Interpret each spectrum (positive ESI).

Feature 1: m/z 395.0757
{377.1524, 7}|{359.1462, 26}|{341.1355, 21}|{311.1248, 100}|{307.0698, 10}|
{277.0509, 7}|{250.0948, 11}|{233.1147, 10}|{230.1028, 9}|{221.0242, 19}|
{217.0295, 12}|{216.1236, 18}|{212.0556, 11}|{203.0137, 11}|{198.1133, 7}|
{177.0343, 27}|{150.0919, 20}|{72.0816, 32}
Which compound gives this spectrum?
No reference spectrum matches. Formula: undetermined. Low-mass fragments fit 150.0919 C9H12NO+, 72.0816 C4H10N+. It comes off at 3.5 min.

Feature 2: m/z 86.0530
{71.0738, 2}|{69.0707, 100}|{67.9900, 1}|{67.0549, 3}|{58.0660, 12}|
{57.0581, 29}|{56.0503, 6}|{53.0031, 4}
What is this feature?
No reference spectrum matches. Formula: undetermined. It comes off at 3.5 min.

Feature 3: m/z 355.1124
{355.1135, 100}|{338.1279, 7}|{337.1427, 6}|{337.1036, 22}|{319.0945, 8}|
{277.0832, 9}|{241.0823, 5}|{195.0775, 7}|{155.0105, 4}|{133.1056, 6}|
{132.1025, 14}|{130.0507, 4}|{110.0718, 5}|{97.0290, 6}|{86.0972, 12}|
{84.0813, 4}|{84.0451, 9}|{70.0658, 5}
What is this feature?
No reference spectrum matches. Ranked ion formulas (unconfirmed): C15H19N2O8+ 0.54. Top candidate: [M+H]+ of C15H18N2O8. If C15H19N2O8+: fragments: 337.1036 C15H17N2O7+, 319.0945 C15H15N2O6+, 277.0832 C13H13N2O5+, 241.0823 C10H13N2O5+, 195.0775 C9H11N2O3+, 132.1025 C6H14NO2+, 130.0507 C5H8NO3+, 97.0290 C5H5O2+, 86.0972 C5H12N+, 84.0813 C5H10N+, 84.0451 C4H6NO+, 70.0658 C4H8N+. Precursor loses H2O to 337.1036. It comes off at 3.5 min.

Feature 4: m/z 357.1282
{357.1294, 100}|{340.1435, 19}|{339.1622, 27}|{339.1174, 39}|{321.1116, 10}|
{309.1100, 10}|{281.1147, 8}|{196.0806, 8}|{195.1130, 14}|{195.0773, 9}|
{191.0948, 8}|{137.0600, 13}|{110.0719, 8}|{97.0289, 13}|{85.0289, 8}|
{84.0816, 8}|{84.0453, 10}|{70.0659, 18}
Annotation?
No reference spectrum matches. Formula: undetermined. Precursor loses C6H10O5 to 195.0773. Low-mass fragments fit 110.0719 C5H8N3+, 97.0289 C5H5O2+, 85.0289 C4H5O2+, 84.0816 C5H10N+, 84.0453 C4H6NO+, 70.0659 C4H8N+. Possible markers: 110.0719 (histidine immonium), 84.0816 (lysine or pipecolate immonium), 84.0453 (glutamate or glutamine fragment). It comes off at 3.5 min.

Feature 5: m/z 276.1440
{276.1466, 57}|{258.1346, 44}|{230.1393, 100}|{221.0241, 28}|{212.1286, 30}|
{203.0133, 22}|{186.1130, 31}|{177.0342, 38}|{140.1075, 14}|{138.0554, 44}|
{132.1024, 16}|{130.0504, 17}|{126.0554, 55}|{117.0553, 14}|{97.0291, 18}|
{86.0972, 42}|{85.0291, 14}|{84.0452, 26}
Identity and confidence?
[M+H-H2O]+ of C12H23NO7; a weak lead is CC(C)CC(NC(C=O)C(O)C(O)C(O)CO)C(=O)O or something close to it. Class: Carboxylic acids and derivatives. (p = 0.69). It comes off at 3.5 min.
Ranked candidates for C12H23NO7 [M+H-H2O]+: CC(C)CC(NC(C=O)C(O)C(O)C(O)CO)C(=O)O (0.22); not listed (0.78)
Annotated peaks: m/z 84.0452 C4H6NO+; m/z 85.0291 C4H5O2+; m/z 86.0972 C5H12N+; m/z 97.0291 C5H5O2+; m/z 117.0553 C5H9O3+; m/z 126.0554 C6H8NO2+; m/z 130.0504 C5H8NO3+; m/z 132.1024 C6H14NO2+; m/z 138.0554 C7H8NO2+; m/z 140.1075 C8H14NO+; m/z 186.1130 C9H16NO3+ loss of C3H6O3; m/z 212.1286 C11H18NO3+ loss of CH2O2 + H2O; m/z 230.1393 C11H20NO4+ loss of CH2O2; m/z 258.1346 C12H20NO5+ loss of H2O; m/z 276.1466 C12H22NO6+ precursor

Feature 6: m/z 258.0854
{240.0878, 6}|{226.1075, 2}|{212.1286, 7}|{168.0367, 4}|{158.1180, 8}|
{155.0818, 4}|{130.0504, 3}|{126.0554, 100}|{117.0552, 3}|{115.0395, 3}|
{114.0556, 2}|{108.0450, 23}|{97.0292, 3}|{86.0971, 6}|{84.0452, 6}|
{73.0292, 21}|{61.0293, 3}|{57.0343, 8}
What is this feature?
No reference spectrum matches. Formula: undetermined. Low-mass fragments fit 126.0554 C6H8NO2+, 108.0450 C6H6NO+, 84.0452 C4H6NO+, 73.0292 C3H5O2+. It comes off at 3.5 min.

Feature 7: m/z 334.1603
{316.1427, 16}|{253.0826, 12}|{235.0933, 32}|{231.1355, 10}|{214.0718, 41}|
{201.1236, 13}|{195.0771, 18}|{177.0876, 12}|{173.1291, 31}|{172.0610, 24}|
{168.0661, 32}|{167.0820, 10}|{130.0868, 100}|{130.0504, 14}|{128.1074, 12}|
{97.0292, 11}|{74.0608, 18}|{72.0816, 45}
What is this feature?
Best ion formula, uncertain: C13H24N3O7+. Another ion of the same compound would help confirm this. (p = 0.87). It comes off at 3.6 min.
Annotated peaks: m/z 72.0816 C4H10N+; m/z 74.0608 C3H8NO+; m/z 97.0292 C5H5O2+; m/z 128.1074 C7H14NO+; m/z 130.0504 C5H8NO3+; m/z 130.0868 C6H12NO2+; m/z 167.0820 C8H11N2O2+; m/z 168.0661 C8H10NO3+; m/z 172.0610 C7H10NO4+; m/z 173.1291 C8H17N2O2+; m/z 177.0876 C6H13N2O4+; m/z 201.1236 C9H17N2O3+; m/z 214.0718 C9H12NO5+; m/z 231.1355 C10H19N2O4+; m/z 235.0933 C8H15N2O6+ loss of C5H9NO; m/z 253.0826 C11H13N2O5+ loss of C2H11NO2

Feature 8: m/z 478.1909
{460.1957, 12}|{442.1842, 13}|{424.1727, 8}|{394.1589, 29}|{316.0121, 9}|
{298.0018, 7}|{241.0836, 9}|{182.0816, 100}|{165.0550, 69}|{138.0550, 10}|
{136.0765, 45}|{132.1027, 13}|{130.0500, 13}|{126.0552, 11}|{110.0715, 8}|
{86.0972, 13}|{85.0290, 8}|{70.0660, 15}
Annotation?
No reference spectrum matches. Formula: undetermined. Low-mass fragments fit 136.0765 C8H10NO+, 132.1027 C6H14NO2+, 130.0500 C5H8NO3+, 126.0552 C6H8NO2+, 110.0715 C5H8N3+, 86.0972 C5H12N+, 85.0290 C4H5O2+, 70.0660 C4H8N+. Possible markers: 136.0765 (tyrosine immonium). It comes off at 3.6 min.

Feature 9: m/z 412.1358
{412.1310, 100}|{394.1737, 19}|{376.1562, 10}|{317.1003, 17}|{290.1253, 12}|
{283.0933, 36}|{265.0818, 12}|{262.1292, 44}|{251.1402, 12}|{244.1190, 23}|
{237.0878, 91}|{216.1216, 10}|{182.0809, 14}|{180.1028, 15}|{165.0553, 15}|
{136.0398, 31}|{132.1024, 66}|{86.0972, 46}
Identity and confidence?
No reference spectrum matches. Formula: undetermined. Low-mass fragments fit 132.1024 C6H14NO2+, 86.0972 C5H12N+. Possible markers: 86.0972 (leucine or isoleucine immonium). It comes off at 3.6 min.

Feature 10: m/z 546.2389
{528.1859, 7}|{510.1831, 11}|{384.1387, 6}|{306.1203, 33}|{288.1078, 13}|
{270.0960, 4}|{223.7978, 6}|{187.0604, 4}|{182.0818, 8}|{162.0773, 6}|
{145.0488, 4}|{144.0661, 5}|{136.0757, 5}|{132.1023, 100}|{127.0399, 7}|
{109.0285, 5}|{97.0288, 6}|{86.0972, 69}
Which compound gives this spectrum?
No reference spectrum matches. Formula: undetermined. Low-mass fragments fit 162.0773 C6H12NO4+, 144.0661 C6H10NO3+, 132.1023 C6H14NO2+, 127.0399 C6H7O3+, 109.0285 C6H5O2+, 97.0288 C5H5O2+, 86.0972 C5H12N+. Possible markers: 86.0972 (leucine or isoleucine immonium). It comes off at 3.6 min.

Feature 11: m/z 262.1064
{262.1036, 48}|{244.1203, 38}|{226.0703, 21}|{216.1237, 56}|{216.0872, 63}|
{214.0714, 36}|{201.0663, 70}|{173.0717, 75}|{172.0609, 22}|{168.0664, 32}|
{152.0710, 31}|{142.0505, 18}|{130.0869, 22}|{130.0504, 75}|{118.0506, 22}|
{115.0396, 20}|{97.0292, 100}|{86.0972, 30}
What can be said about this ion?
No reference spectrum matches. Formula: undetermined. Low-mass fragments fit 168.0664 C8H10NO3+, 152.0710 C8H10NO2+, 142.0505 C6H8NO3+, 130.0869 C6H12NO2+, 130.0504 C5H8NO3+, 118.0506 C4H8NO3+, 115.0396 C5H7O3+, 97.0292 C5H5O2+, 86.0972 C5H12N+. Possible markers: 86.0972 (leucine or isoleucine immonium). It comes off at 3.6 min.

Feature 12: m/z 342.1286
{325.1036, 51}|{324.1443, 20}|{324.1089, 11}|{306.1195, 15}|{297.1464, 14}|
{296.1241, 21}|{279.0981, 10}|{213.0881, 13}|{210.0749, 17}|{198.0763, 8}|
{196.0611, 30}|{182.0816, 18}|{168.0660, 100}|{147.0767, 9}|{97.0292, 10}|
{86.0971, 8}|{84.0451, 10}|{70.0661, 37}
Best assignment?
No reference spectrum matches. Formula: undetermined. Precursor loses NH3 to 325.1036, CH2O2 to 296.1241, C5H7NO3 to 213.0881. Low-mass fragments fit 168.0660 C8H10NO3+, 147.0767 C5H11N2O3+, 97.0292 C5H5O2+, 86.0971 C5H12N+, 84.0451 C4H6NO+. It comes off at 3.6 min.

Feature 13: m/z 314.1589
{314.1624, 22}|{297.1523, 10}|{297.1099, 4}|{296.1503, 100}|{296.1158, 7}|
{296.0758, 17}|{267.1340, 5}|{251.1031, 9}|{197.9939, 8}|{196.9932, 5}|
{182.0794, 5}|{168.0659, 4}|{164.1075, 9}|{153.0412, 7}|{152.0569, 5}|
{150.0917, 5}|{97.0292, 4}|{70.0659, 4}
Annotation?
Best ion formula, uncertain: C15H24NO6+. (p = 0.56). It comes off at 3.6 min.
Annotated peaks: m/z 70.0659 C4H8N+; m/z 150.0917 C9H12NO+; m/z 152.0569 C4H10NO5+; m/z 164.1075 C10H14NO+; m/z 296.1503 C15H22NO5+ loss of H2O; m/z 314.1624 C15H24NO6+ precursor

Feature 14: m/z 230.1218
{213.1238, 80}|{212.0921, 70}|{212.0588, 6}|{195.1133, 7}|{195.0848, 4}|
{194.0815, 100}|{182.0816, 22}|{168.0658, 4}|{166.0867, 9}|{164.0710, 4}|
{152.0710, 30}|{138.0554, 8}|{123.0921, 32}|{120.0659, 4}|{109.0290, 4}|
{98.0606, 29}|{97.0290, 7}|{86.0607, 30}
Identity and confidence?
Best ion formula, uncertain: C10H17N2O4+. What was isolated is the M+1 isotope of that ion. (p = 0.59). It comes off at 3.6 min.

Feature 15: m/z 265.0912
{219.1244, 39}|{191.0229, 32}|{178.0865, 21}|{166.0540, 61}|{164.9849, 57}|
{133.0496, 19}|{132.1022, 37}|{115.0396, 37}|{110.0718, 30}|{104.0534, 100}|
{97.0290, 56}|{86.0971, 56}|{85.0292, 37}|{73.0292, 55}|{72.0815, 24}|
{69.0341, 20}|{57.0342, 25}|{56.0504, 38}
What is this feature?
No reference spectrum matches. Formula: undetermined. Precursor loses C5H8O4 to 133.0496, C6H12O6 to 85.0292. Low-mass fragments fit 115.0396 C5H7O3+, 110.0718 C5H8N3+, 97.0290 C5H5O2+, 86.0971 C5H12N+, 85.0292 C4H5O2+, 73.0292 C3H5O2+, 72.0815 C4H10N+, 69.0341 C4H5O+, 57.0342 C3H5O+. Possible markers: 110.0718 (histidine immonium), 86.0971 (leucine or isoleucine immonium). It comes off at 3.6 min.

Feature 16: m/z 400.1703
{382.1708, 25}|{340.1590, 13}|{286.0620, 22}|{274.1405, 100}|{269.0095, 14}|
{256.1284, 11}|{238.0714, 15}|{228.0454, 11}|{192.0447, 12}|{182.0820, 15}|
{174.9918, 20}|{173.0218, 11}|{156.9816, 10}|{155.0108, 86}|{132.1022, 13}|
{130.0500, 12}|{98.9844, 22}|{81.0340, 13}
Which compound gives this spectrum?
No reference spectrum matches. Formula: undetermined. Low-mass fragments fit 132.1022 C6H14NO2+, 130.0500 C5H8NO3+, 81.0340 C5H5O+. It comes off at 3.6 min.

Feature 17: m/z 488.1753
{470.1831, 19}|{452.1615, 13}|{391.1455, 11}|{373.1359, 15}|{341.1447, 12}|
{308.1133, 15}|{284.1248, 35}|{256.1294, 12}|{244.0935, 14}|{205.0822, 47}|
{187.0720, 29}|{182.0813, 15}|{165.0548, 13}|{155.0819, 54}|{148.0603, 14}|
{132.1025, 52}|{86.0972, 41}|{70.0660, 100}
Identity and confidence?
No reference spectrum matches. Formula: undetermined. Precursor loses C6H12O6 to 308.1133. Low-mass fragments fit 155.0819 C7H11N2O2+, 132.1025 C6H14NO2+, 86.0972 C5H12N+, 70.0660 C4H8N+. Possible markers: 86.0972 (leucine or isoleucine immonium), 70.0660 (proline immonium). It comes off at 3.6 min.

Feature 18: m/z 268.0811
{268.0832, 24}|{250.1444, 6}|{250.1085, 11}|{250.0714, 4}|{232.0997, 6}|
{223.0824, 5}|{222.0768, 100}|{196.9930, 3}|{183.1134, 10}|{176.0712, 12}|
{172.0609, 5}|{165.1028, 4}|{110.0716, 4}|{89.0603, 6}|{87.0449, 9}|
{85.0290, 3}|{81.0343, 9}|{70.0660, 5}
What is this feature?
Likely formula C12H13NO6 ([M+H]+, ion C12H14NO6+). (p = 0.89). It comes off at 3.6 min.
Annotated peaks: m/z 70.0660 C4H8N+; m/z 81.0343 C5H5O+; m/z 87.0449 C4H7O2+; m/z 89.0603 C4H9O2+; m/z 172.0609 C7H10NO4+ loss of C5H4O2; m/z 176.0712 C10H10NO2+ loss of C2H4O4; m/z 222.0768 C11H12NO4+ loss of CH2O2; m/z 268.0832 C12H14NO6+ precursor

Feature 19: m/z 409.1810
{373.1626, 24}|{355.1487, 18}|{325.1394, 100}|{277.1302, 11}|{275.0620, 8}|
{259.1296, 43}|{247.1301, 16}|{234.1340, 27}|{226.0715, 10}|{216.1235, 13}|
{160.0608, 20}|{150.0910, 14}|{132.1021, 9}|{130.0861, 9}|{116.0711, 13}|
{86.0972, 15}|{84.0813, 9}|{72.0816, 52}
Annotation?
Best ion formula, uncertain: C16H29N2O10+. (p = 0.57). It comes off at 3.6 min.
Ranked candidates for C16H28N2O10 [M+H]+: N-(1-deoxyfructos-1-yl)-valyl-glutamate, CC(C)C(NCC1(O)OCC(O)C(O)C1O)C(=O)NC(CCC(=O)O)C(=O)O (0.18); not listed (0.82)
Annotated peaks: m/z 72.0816 C4H10N+; m/z 84.0813 C5H10N+; m/z 86.0972 C5H12N+; m/z 116.0711 C5H10NO2+; m/z 130.0861 C6H12NO2+; m/z 132.1021 C6H14NO2+; m/z 150.0910 C9H12NO+; m/z 160.0608 C6H10NO4+; m/z 216.1235 C10H18NO4+; m/z 234.1340 C10H20NO5+; m/z 247.1301 C10H19N2O5+; m/z 259.1296 C11H19N2O5+; m/z 277.1302 C12H21O7+; m/z 373.1626 C16H25N2O8+ loss of 2 H2O

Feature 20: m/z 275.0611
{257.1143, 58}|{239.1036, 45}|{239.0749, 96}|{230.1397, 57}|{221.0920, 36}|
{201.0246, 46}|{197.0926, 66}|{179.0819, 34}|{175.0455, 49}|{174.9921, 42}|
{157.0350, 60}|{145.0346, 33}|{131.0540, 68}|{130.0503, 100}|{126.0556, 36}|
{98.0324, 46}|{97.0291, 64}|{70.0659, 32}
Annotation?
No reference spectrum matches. Formula: undetermined. Low-mass fragments fit 70.0659 C4H8N+. Possible markers: 70.0659 (proline immonium). It comes off at 3.6 min.

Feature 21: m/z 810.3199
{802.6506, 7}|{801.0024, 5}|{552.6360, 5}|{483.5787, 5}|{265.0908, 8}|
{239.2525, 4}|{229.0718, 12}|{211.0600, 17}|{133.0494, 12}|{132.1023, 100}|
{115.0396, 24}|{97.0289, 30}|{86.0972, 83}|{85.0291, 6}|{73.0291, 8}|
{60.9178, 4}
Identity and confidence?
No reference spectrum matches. Formula: undetermined. Low-mass fragments fit 132.1023 C6H14NO2+, 115.0396 C5H7O3+, 97.0289 C5H5O2+, 86.0972 C5H12N+, 85.0291 C4H5O2+, 73.0291 C3H5O2+. Possible markers: 86.0972 (leucine or isoleucine immonium). It comes off at 3.6 min.

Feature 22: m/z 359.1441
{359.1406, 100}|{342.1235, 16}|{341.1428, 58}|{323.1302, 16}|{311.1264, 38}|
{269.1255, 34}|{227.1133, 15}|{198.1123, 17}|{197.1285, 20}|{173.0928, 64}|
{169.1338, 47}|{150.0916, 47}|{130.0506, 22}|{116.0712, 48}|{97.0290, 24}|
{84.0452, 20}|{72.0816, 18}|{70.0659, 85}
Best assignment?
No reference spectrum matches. Formula: undetermined. Low-mass fragments fit 173.0928 C7H13N2O3+, 150.0916 C9H12NO+, 130.0506 C5H8NO3+, 116.0712 C5H10NO2+, 97.0290 C5H5O2+, 84.0452 C4H6NO+, 72.0816 C4H10N+, 70.0659 C4H8N+. Possible markers: 84.0452 (glutamate or glutamine fragment), 70.0659 (proline immonium). It comes off at 3.6 min.

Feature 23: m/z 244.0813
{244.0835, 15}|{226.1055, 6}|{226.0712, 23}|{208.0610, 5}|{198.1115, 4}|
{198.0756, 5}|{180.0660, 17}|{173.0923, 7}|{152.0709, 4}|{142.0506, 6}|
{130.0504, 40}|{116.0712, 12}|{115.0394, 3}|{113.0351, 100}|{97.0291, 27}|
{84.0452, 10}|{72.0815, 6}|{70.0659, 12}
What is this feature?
Likely formula C10H13NO6 ([M+H]+, ion C10H14NO6+). Class: Carboxylic acids and derivatives. (p = 0.86). It comes off at 3.6 min.
Annotated peaks: m/z 70.0659 C4H8N+; m/z 72.0815 C4H10N+; m/z 84.0452 C4H6NO+; m/z 97.0291 C5H5O2+; m/z 116.0712 C5H10NO2+; m/z 130.0504 C5H8NO3+; m/z 142.0506 C6H8NO3+; m/z 180.0660 C9H10NO3+ loss of CH2O2 + H2O; m/z 208.0610 C10H10NO4+ loss of 2 H2O; m/z 226.0712 C10H12NO5+ loss of H2O; m/z 244.0835 C10H14NO6+ precursor

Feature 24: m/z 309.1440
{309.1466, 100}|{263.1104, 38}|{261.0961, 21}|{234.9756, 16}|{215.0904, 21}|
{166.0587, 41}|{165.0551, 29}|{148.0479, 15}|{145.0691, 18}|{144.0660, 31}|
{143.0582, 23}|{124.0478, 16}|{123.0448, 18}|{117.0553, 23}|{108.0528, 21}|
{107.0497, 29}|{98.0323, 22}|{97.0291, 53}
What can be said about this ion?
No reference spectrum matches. Formula: undetermined. Low-mass fragments fit 144.0660 C6H10NO3+, 123.0448 C7H7O2+, 117.0553 C5H9O3+, 107.0497 C7H7O+, 97.0291 C5H5O2+. It comes off at 3.6 min.

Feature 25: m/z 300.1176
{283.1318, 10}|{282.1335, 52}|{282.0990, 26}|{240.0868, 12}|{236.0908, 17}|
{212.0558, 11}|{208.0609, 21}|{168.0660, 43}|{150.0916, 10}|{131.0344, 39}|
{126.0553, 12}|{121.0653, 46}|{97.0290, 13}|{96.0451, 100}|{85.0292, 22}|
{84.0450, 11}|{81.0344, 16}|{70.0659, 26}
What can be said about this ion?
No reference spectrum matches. Formula: undetermined. Low-mass fragments fit 168.0660 C8H10NO3+, 131.0344 C5H7O4+, 126.0553 C6H8NO2+, 121.0653 C8H9O+, 97.0290 C5H5O2+, 96.0451 C5H6NO+, 85.0292 C4H5O2+, 84.0450 C4H6NO+, 81.0344 C5H5O+, 70.0659 C4H8N+. Possible markers: 70.0659 (proline immonium). It comes off at 3.6 min.

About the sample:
Source given for the study: cereal vinegar sediment (food)
Mass spectrometer: Q Exactive HF-X
Study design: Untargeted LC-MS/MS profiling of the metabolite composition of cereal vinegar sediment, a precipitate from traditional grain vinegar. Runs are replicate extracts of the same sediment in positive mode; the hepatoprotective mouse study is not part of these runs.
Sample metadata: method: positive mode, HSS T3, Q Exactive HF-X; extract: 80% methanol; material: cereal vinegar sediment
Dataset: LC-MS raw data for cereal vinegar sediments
Keywords: cereal vinegar sediment, LC-MS
